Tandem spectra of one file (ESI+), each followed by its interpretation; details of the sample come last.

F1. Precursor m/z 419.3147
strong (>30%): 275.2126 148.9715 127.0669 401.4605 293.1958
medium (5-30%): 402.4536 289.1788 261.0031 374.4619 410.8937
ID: Ion formula probably C26H43O4+. Some main peaks are unassigned, so the spectrum may be mixed. RT 43.4 min.

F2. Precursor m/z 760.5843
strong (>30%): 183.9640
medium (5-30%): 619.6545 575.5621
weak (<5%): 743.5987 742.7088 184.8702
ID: Probably PC 34:1, C42H82NO8P, as [M+H]+. RT 43.5 min.

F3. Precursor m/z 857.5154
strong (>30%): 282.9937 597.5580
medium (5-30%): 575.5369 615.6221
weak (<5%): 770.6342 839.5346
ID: Composition C43H79NaO13P+; not identified further. This scan alone may not settle the call. RT 43.5 min.

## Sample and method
Organism or sample type: Homo sapiens
Mass spectrometer: LTQ Orbitrap Velos
Preparation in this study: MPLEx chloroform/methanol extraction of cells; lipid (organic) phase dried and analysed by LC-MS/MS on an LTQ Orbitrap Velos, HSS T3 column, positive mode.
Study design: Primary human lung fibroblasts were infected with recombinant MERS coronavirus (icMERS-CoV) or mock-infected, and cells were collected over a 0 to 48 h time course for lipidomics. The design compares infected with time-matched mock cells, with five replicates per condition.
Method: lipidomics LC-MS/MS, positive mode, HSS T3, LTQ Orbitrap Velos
Material: primary lung fibroblasts
Time: 48 h
Treatment: icMERS-CoV infection
Dataset: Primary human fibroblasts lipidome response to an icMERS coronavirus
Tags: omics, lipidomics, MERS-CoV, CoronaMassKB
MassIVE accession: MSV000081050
